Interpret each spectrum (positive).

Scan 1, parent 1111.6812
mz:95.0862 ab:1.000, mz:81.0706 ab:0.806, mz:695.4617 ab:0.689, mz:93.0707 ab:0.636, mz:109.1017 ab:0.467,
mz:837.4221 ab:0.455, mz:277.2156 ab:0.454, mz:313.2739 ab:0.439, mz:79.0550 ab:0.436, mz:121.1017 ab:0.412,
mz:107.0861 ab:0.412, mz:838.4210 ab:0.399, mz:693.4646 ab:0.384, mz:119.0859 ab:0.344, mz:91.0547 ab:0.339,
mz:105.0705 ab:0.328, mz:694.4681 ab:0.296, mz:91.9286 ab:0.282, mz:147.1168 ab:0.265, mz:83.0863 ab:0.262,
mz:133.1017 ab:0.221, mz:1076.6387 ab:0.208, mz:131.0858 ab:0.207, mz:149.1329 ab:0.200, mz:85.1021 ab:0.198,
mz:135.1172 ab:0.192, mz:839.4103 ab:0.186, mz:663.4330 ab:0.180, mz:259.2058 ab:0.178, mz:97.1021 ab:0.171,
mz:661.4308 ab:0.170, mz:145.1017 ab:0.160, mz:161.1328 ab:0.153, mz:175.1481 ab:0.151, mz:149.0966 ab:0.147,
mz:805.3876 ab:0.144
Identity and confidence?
Small ions: 109.1017 C8H13+, 95.0862 C7H11+, 93.0707 C7H9+, 81.0706 C6H9+, 79.0550 C6H7+. Retention time: 789 s.

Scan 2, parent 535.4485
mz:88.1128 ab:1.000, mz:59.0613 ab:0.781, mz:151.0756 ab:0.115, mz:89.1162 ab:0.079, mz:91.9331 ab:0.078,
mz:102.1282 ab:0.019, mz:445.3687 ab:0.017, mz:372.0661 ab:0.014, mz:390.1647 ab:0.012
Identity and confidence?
Small ions: 88.1128 C5H14N+, 59.0613 C2H7N2+. Formula candidates: C32H59N2O4+ 0.40. Retention time: 663 s.

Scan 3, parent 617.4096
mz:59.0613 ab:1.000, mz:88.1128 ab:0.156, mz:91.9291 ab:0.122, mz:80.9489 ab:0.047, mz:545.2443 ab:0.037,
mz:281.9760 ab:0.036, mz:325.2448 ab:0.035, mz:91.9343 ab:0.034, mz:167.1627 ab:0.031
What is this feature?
Small ions: 88.1128 C5H14N+, 59.0613 C2H7N2+. Retention time: 382 s.

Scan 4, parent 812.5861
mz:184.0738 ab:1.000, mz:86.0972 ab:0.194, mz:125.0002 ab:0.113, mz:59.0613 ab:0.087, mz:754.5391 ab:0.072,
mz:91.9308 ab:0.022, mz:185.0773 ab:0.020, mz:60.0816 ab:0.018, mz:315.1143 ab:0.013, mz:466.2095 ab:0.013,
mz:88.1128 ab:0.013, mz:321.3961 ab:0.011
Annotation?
Best ion formula, uncertain: C45H83NO9P+. Retention time: 641 s.

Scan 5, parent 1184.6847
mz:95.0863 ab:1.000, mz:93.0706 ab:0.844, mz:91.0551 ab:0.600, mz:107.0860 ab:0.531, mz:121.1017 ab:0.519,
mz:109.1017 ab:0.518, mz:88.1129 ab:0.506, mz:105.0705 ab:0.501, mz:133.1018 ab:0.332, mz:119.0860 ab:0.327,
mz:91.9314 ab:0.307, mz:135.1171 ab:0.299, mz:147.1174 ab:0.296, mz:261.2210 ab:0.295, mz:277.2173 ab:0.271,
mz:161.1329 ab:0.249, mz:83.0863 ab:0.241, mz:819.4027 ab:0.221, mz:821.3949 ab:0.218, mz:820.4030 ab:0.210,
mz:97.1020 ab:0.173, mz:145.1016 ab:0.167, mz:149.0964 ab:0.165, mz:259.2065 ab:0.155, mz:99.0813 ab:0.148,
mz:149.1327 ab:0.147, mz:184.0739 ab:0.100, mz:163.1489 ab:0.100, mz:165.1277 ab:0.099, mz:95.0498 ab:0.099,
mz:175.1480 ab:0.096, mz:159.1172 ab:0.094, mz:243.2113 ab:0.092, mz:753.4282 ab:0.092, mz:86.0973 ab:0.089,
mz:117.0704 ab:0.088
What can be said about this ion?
Small ions: 121.1017 C9H13+, 107.0860 C8H11+, 95.0863 C7H11+, 93.0706 C7H9+, 91.0551 C7H7+. Retention time: 803 s.

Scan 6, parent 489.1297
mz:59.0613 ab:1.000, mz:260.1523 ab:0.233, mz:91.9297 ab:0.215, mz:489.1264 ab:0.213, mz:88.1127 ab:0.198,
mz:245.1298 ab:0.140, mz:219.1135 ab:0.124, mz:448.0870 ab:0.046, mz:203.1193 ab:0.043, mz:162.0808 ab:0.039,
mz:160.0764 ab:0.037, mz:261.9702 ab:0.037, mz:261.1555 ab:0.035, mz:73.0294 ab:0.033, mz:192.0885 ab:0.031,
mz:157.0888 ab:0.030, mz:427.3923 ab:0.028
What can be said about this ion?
Tentatively C=CCN(CC=C)c1cc(NC(C)=O)c(N=Nc2c(Cl)cc([N+](=O)[O-])cc2[N+](=O)[O-])cc1OC (C21H21ClN6O6, [M+H]+). Estimated probability 0.59. Retention time: 221 s.
Chance of each structure for C21H21ClN6O6 [M+H]+: C=CCN(CC=C)c1cc(NC(C)=O)c(N=Nc2c(Cl)cc([N+](=O)[O-])cc2[N+](=O)[O-])cc1OC: 59%; none of these: 41%

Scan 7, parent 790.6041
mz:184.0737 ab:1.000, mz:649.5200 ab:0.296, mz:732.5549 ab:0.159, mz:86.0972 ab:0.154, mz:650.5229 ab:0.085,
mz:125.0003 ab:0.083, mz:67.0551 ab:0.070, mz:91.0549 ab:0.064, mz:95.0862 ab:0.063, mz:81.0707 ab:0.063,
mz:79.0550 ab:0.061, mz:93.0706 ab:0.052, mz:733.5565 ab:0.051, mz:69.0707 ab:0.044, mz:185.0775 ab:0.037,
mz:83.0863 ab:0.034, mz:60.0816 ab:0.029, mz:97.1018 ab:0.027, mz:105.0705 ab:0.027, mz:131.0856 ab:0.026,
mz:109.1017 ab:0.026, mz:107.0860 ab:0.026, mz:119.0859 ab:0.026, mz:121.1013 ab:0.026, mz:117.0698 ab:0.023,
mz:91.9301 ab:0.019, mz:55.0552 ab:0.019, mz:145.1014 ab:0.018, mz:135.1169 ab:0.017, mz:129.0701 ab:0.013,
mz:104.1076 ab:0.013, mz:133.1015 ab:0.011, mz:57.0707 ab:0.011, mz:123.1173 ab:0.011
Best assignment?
Small ions: 95.0862 C7H11+, 91.0549 C7H7+, 86.0972 C5H12N+, 81.0707 C6H9+, 67.0551 C5H7+. Retention time: 740 s.

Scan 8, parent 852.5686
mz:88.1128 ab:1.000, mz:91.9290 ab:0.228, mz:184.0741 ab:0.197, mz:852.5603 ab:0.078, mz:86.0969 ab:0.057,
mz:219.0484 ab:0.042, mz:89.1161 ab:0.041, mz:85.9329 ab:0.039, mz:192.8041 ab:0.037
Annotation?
Small ions: 88.1128 C5H14N+, 86.0969 C5H12N+. Retention time: 474 s.

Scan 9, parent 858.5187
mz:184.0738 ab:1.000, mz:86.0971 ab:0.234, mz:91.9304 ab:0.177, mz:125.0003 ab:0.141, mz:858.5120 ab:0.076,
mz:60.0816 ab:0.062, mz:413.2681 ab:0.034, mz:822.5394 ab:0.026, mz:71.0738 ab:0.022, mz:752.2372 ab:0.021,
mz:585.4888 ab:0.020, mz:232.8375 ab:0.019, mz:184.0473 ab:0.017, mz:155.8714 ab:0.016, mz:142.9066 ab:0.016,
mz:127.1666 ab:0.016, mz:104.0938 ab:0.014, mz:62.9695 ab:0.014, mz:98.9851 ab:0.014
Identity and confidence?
Small ions: 86.0971 C5H12N+, 60.0816 C3H10N+. Retention time: 526 s.

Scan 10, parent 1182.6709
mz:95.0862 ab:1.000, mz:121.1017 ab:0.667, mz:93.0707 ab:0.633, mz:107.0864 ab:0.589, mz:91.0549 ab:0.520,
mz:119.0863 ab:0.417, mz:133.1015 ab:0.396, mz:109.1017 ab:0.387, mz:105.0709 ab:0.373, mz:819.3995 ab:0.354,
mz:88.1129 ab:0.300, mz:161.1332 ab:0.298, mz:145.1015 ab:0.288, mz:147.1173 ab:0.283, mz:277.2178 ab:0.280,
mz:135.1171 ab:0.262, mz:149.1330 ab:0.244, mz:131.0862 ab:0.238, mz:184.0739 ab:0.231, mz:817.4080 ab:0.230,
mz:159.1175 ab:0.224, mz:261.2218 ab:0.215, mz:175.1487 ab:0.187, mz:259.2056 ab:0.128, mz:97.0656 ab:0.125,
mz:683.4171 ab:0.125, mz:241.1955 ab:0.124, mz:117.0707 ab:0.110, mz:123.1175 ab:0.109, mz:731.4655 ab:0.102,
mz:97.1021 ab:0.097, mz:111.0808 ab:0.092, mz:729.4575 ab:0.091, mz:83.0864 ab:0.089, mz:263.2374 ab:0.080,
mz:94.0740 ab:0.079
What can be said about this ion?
Small ions: 121.1017 C9H13+, 107.0864 C8H11+, 95.0862 C7H11+, 93.0707 C7H9+, 91.0549 C7H7+. Retention time: 792 s.

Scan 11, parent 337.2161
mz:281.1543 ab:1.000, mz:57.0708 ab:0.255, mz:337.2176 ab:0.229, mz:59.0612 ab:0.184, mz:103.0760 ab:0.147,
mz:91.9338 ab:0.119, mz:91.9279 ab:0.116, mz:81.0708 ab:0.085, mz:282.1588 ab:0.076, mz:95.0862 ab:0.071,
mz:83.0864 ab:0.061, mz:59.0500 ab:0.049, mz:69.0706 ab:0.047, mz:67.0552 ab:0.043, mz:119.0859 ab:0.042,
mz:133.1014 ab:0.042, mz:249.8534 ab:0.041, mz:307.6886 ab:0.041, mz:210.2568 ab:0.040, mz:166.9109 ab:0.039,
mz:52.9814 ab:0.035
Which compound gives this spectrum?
Neutral losses: C4H8 to 281.1543. Best ion formula, uncertain: C23H29O2+. Estimated probability 0.65. Retention time: 267 s.

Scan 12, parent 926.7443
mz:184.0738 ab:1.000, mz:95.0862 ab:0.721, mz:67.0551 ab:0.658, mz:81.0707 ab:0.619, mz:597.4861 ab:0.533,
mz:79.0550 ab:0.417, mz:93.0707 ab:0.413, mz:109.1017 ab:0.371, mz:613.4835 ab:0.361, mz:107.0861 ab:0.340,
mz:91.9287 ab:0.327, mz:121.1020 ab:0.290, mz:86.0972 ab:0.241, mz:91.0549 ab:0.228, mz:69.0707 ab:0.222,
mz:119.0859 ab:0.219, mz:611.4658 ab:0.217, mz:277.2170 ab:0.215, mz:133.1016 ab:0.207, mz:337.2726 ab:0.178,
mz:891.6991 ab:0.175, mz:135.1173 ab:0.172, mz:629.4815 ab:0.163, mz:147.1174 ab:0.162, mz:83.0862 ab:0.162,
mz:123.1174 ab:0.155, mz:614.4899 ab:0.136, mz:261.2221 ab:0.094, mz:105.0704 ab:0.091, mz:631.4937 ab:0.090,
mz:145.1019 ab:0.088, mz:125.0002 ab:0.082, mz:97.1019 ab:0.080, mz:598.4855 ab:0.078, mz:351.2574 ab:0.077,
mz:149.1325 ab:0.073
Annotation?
Small ions: 95.0862 C7H11+, 93.0707 C7H9+, 81.0707 C6H9+, 79.0550 C6H7+, 67.0551 C5H7+. Retention time: 812 s.

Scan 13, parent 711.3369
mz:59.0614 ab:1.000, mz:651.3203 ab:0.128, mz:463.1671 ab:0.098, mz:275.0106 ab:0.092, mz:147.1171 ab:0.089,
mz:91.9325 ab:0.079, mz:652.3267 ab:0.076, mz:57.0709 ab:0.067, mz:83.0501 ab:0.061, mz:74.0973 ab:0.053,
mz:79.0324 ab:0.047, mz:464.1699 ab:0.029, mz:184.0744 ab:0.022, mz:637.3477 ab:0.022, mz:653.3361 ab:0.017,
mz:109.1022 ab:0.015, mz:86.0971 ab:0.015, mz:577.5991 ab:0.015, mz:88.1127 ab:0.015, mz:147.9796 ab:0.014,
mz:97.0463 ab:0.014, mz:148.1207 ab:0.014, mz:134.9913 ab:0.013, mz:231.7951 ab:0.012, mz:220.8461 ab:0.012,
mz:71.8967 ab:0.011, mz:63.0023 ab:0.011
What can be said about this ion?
Neutral losses: C2H4O2 to 651.3203. Small ions: 147.1171 C11H15+, 83.0501 C5H7O+, 74.0973 C4H12N+, 59.0614 C2H7N2+, 57.0709 C4H9+. Retention time: 315 s.

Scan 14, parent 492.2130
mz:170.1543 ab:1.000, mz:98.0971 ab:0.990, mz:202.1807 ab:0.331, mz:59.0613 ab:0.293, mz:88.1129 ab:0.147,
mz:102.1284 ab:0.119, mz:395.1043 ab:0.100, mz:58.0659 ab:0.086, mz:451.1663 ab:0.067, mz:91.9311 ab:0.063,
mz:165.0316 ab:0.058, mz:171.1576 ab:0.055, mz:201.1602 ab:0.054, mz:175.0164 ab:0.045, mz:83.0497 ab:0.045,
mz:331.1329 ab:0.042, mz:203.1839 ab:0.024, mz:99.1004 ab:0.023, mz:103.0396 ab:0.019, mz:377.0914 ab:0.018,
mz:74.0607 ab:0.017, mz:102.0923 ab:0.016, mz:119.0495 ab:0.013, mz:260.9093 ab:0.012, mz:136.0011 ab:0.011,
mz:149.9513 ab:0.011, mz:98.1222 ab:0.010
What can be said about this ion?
Small ions: 102.1284 C6H16N+, 98.0971 C6H12N+, 88.1129 C5H14N+, 59.0613 C2H7N2+, 58.0659 C3H8N+. Formula candidates: C27H30N3O6+ 0.08. Retention time: 106 s.

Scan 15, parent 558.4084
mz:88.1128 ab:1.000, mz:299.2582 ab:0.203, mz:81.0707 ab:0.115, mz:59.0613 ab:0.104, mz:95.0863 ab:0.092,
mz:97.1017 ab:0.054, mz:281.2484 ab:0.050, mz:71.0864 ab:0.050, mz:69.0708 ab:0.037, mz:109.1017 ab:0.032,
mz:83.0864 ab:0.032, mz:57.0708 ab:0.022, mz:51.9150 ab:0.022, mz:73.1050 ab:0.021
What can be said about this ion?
Small ions: 97.1017 C7H13+, 95.0863 C7H11+, 88.1128 C5H14N+, 81.0707 C6H9+, 59.0613 C2H7N2+. Retention time: 371 s.

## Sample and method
Organism: Homo sapiens
Mass spectrometer: Q-Exactive
Preparation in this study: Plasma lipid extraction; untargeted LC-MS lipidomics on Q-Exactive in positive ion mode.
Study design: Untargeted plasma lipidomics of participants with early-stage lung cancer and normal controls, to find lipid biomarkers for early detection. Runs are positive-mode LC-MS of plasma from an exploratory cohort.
Clinical group: early-stage lung cancer
Material: plasma
Method: positive mode LC-MS, Q-Exactive
Project: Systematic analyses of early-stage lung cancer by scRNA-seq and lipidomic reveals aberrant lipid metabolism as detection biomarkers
